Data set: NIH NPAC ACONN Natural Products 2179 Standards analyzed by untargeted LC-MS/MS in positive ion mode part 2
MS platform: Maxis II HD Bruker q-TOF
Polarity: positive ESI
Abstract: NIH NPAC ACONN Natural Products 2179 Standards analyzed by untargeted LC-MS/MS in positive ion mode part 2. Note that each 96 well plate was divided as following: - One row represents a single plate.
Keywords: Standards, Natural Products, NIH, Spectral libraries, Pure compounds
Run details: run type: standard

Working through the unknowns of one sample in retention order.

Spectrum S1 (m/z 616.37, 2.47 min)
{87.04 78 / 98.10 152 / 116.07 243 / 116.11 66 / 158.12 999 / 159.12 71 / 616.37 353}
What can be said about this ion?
Ion formula probably C31H54NO11+. Estimated probability 0.54.

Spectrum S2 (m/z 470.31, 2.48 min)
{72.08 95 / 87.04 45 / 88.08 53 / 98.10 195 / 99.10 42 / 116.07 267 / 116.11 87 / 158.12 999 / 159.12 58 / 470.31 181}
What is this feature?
Ion formula probably C25H44NO7+. Estimated probability 0.56.
Ranked candidates for C25H43NO7 [M+H]+: Methymycin, CCC1OC(=O)C(C)C(OC2OC(C)CC(N(C)C)C2O)C(C)CC(C)C(=O)C=CC1(C)O (0.21); Neomethymycin, CC1CC(N(C)C)C(O)C(OC2C(C)CC(C)C(=O)C=CC(C)C(C(C)O)OC(=O)C2C)O1 (0.06); something else (0.73)

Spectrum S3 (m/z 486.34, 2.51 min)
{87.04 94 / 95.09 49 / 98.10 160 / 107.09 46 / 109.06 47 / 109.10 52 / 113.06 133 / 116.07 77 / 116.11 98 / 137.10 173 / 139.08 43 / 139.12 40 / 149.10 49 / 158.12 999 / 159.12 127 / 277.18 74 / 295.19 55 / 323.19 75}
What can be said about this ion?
Ion formula probably C26H48NO7+. Estimated probability 0.54.

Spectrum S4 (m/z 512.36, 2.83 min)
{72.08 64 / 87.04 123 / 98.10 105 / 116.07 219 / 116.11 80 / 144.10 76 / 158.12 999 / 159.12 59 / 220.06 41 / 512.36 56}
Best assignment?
Ion formula probably C28H50NO7+. Estimated probability 0.76.
Ranked candidates for C28H49NO7 [M+H]+: CCC1OC(=O)C(C)C(O)CC(OC2OC(C)CC(N(C)C)C2O)C(C)CC(C)C(=O)C(C)=CC1C (0.07); CCC1OC(=O)CC(O)C(C)C(OC2OC(C)CC(N(C)C)C2O)C(C)CC(C)C(=O)C(C)=CC1C (0.05); CCC1OC(=O)CC(=O)C(C)C(OC2OC(C)CC(N(C)C)C2O)C(C)CC(C)C(=O)C(C)CC1C (0.03); CCC1OC(=O)C(C)C(O)C(C)C(OC2OC(C)CC(N(C)C)C2O)C(C)CC(C)C(=O)C=CC1C (in silico) (0.03); something else (0.82)

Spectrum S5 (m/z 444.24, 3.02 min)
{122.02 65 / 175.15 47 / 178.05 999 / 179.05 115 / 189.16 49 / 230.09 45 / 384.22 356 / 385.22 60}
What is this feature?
Tentatively Stachyin A, CC(=O)OC1CC2(C)C(CCC(C)C23Cc2c(O)cc4c(c2O3)CNC4=O)C(C)(C)C1O or a related isomer (C25H33NO6, [M+H]+). Estimated probability 0.59.
Ranked candidates for C25H33NO6 [M+H]+: Stachyin A, CC(=O)OC1CC2(C)C(CCC(C)C23Cc2c(O)cc4c(c2O3)CNC4=O)C(C)(C)C1O (0.15); Chartarlactam K, CC(=O)OC1C(O)CC2(C)C(CCC(C)C23Cc2c(O)cc4c(c2O3)CNC4=O)C1(C)C (0.10); something else (0.75)

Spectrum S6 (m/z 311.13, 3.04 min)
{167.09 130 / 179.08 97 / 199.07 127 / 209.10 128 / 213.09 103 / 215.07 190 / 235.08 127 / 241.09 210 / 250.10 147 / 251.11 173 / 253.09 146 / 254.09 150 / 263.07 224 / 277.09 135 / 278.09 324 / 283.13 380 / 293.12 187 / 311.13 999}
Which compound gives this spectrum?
Ion formula probably C19H19O4+. Estimated probability 0.56.
Ranked candidates for C19H18O4 [M+H]+: Hydroxytanshinone, Cc1coc2c1C(=O)C(=O)c1c-2ccc2c1C(O)CCC2(C)C (0.16); Przewaquinone A, CC1(C)CCCc2c1ccc1c2C(=O)C(=O)c2c(CO)coc2-1 (0.11); 3alpha-Hydroxytanshinone IIA, Cc1coc2c1C(=O)C(=O)c1c-2ccc2c1CCC(O)C2(C)C (0.10); something else (0.63)

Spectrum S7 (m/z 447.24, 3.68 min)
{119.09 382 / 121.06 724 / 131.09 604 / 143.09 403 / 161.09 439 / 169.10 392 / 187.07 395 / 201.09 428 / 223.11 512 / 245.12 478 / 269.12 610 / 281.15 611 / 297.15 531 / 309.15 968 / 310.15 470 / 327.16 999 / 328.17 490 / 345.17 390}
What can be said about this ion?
Ion formula probably C25H35O7+. Estimated probability 0.74.
Ranked candidates for C25H34O7 [M+H]+: 22R-6beta-HydroxyBudesonide, CCCC1OC2CC3C4CC(O)C5=CC(=O)C=CC5(C)C4C(O)CC3(C)C2(C(=O)CO)O1 (0.23); CCC(C)C(=O)OC1CC(C)C2CC(c3ccoc3)OC(=O)C23OC3CCC(C)(C)C1=O (0.07); CC(C)CC(=O)OC1CC(C)C2CC(c3ccoc3)OC(=O)C23OC3CCC(C)(C)C1=O (0.05); something else (0.65)

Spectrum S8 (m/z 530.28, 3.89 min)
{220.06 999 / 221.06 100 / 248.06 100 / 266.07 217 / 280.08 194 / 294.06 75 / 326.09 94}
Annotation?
Ion formula probably C29H40NO8+. Estimated probability 0.76.

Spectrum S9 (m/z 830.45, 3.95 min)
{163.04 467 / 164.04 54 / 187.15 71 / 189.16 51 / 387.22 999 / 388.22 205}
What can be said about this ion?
Ion formula probably C48H64NO11+. Estimated probability 0.52.
